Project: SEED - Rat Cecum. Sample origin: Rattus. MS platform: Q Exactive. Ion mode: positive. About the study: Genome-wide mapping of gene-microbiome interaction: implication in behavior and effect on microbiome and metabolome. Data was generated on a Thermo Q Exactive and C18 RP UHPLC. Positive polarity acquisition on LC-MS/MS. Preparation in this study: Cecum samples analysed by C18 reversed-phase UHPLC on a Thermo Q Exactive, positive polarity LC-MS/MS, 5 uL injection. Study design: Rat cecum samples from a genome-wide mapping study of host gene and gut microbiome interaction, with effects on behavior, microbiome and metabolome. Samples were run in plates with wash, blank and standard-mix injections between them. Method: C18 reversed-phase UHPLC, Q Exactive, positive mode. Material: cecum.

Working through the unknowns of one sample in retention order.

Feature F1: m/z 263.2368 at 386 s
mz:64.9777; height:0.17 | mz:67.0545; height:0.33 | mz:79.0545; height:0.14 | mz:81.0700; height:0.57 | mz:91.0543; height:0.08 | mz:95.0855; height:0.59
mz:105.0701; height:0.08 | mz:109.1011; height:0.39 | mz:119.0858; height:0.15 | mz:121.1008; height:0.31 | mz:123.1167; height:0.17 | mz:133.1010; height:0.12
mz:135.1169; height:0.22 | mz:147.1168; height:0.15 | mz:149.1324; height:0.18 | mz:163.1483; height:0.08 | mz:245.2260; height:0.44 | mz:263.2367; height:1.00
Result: Ion formula C18H31O+; adduct and structure open. Likely class: Fatty Acyls.
Annotated peaks: 67.0545: C5H7+ (loss of C13H24O) | 79.0545: C6H7+ (loss of C12H24O) | 81.0700: C6H9+ (loss of C12H22O) | 91.0543: C7H7+ (loss of C11H24O) | 95.0855: C7H11+ (loss of C11H20O) | 105.0701: C8H9+ (loss of C10H22O) | 109.1011: C8H13+ (loss of C10H18O) | 119.0858: C9H11+ (loss of C9H20O) | 121.1008: C9H13+ (loss of C9H18O) | 123.1167: C9H15+ (loss of C9H16O) | 133.1010: C10H13+ (loss of C8H18O) | 135.1169: C10H15+ (loss of C8H16O) | 147.1168: C11H15+ (loss of C7H16O) | 149.1324: C11H17+ (loss of C7H14O) | 163.1483: C12H19+ (loss of C6H12O) | 245.2260: C18H29+ (loss of H2O) | 263.2367: C18H31O+ (precursor)

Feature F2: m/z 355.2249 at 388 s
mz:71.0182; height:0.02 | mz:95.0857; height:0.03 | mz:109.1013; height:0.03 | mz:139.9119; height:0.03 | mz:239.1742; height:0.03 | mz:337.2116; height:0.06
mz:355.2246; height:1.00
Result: Tentative composition C21H32NaO3+. This scan alone may not settle the call.

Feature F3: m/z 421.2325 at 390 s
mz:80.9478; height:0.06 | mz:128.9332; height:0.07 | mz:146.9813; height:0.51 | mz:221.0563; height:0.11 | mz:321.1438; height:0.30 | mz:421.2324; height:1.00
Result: Tentatively Tri(butoxyethyl)phosphate, CCCCOCCOP(=O)(OCCOCCCC)OCCOCCCC (C18H39O7P, [M+Na]+). Likely class: Organic phosphoric acids and derivatives.
Ranked candidates for C18H39O7P [M+Na]+: 73% Tri(butoxyethyl)phosphate, CCCCOCCOP(=O)(OCCOCCCC)OCCOCCCC | 27% none of these
Annotated peaks: 146.9813: C2H5NaO4P+ | 321.1438: C12H27NaO6P+ (loss of C6H12O) | 421.2324: C18H39NaO7P+ (precursor)

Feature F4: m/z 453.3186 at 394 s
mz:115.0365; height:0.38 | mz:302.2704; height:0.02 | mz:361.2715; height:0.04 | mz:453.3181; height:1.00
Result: C24H46NaO6+; most likely C24H46O6 as [M+Na]+. No structure assigned.
Annotated peaks: 115.0365: C3H8NaO3+ | 361.2715: C21H38NaO3+ (loss of C3H8O3) | 453.3181: C24H46NaO6+ (precursor)

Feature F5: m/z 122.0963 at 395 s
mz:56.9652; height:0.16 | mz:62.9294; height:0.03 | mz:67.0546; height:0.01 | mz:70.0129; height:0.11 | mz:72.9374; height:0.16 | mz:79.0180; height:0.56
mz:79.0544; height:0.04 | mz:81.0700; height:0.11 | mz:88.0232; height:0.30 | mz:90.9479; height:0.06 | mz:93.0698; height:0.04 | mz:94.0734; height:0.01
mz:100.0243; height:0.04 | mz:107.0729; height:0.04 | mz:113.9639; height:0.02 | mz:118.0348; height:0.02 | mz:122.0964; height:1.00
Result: Ion formula C8H12N+; adduct and structure open. Much of the strong signal is not assigned to this ion.

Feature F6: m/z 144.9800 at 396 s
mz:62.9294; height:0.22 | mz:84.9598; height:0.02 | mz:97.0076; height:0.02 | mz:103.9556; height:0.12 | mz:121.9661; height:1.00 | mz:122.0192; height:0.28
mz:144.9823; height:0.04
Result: Reads as inorganic or metal-containing ion.

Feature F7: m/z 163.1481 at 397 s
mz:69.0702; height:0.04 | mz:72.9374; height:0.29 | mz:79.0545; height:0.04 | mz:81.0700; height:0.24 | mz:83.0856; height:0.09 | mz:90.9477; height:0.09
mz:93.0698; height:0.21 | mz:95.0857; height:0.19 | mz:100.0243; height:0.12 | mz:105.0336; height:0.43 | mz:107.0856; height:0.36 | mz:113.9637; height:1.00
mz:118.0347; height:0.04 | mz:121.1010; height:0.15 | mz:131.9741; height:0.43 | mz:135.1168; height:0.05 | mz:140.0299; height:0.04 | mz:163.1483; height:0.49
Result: Tentative composition C12H19+. Much of the strong signal is not assigned to this ion.

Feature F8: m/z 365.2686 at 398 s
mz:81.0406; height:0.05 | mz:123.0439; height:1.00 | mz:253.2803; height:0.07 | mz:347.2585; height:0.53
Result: C22H37O4+; most likely C22H36O4 as [M+H]+. No structure assigned.
Ranked candidates for C22H36O4 [M+H]+: 7% 2,4-dihydroxy-6-pentadecylbenzoic acid, CCCCCCCCCCCCCCCc1cc(O)cc(O)c1C(=O)O | 3% CC(O)CCCCCCCCCC(=O)CCCCc1ccc(O)c(O)c1 (in silico) | 90% none of these
Annotated peaks: 123.0439: C7H7O2+ | 347.2585: C22H35O3+ (loss of H2O)
